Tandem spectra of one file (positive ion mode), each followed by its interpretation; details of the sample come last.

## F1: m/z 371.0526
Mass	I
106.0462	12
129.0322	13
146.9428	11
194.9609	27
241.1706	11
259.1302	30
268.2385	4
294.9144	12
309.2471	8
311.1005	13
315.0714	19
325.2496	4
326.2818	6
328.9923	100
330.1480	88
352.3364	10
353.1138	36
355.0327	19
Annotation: Likely metal adduct ion. A better scan would help confirm this. tR 1011 s.

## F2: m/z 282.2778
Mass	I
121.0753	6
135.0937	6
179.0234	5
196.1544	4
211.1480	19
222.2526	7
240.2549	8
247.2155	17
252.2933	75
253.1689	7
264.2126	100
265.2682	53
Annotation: Tentative composition C18H36NO+. Some main peaks are unassigned, so the spectrum may be mixed. tR 1030 s.

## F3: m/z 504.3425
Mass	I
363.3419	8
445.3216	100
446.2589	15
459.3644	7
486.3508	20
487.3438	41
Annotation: Composition C26H51NO6P+; not identified further. A better scan would help confirm this. tR 1032 s.

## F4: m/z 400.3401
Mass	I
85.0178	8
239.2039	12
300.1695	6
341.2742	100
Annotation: Tentative composition C23H46NO4+. A better scan would help confirm this. Some main peaks are unassigned, so the spectrum may be mixed. tR 1034 s.

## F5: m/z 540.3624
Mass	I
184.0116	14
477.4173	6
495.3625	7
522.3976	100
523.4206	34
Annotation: Composition C26H55NO8P+; not identified further. A better scan would help confirm this. Some main peaks are unassigned, so the spectrum may be mixed. tR 1039 s.

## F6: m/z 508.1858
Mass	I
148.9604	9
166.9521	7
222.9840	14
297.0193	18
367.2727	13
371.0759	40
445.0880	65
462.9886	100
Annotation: Likely siloxane background ion. A better scan would help confirm this. tR 1051 s.

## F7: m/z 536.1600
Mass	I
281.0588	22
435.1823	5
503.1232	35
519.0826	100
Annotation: Likely siloxane background ion. A better scan would help confirm this. tR 1056 s.

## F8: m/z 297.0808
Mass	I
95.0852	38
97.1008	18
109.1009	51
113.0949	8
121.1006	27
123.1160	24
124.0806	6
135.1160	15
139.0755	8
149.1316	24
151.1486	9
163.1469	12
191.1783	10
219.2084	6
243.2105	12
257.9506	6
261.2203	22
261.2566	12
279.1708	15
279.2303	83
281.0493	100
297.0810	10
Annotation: Likely siloxane background ion. A better scan would help confirm this. tR 1061 s.

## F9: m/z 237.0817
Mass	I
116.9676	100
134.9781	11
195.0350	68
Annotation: Reads as calcium adduct ion (CaC8H21O3S+). tR 1062 s.

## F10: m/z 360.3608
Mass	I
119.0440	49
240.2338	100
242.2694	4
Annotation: Composition C25H46N+; not identified further. A better scan would help confirm this. Some main peaks are unassigned, so the spectrum may be mixed. tR 1076 s.

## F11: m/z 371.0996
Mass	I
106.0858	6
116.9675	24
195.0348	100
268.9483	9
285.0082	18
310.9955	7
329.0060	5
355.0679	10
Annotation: Likely siloxane background ion. A better scan would help confirm this. tR 1076 s.

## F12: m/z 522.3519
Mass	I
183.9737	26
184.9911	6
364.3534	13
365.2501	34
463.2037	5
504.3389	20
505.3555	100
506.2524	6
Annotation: Composition C26H53NO7P+; not identified further. A better scan would help confirm this. tR 1079 s.

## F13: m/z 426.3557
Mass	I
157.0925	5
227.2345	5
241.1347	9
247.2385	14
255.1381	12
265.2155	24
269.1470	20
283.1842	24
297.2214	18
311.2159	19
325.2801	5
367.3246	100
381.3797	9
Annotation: Tentative composition C25H48NO4+. A better scan would help confirm this. Some main peaks are unassigned, so the spectrum may be mixed. tR 1082 s.

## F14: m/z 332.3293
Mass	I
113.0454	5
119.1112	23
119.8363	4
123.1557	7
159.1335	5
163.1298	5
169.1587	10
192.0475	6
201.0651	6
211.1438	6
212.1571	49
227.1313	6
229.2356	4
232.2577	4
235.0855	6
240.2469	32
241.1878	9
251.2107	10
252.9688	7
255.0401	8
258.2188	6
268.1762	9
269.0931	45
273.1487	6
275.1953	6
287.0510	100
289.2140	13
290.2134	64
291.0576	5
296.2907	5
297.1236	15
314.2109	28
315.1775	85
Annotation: Tentative composition C23H42N+. A better scan would help confirm this. Some main peaks are unassigned, so the spectrum may be mixed. tR 1085 s.

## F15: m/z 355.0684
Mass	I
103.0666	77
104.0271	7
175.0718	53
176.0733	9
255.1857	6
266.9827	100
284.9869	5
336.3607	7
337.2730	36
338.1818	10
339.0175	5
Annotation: Likely siloxane background ion. A better scan would help confirm this. tR 1091 s.

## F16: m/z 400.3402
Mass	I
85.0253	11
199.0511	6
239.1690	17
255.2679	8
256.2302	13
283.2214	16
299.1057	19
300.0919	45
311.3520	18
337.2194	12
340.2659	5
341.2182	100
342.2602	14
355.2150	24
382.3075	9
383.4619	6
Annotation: Tentative composition C23H46NO4+. Some main peaks are unassigned, so the spectrum may be mixed. tR 1104 s.

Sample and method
Organism: Mus musculus
Mass spectrometer: LTQ Orbitrap Velos
Study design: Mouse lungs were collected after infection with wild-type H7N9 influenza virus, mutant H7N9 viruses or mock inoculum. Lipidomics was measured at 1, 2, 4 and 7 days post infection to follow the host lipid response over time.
Material: lung
Method: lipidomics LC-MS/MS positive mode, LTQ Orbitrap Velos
Treatment: mock infection (PBS)
Time: 4 days
Project: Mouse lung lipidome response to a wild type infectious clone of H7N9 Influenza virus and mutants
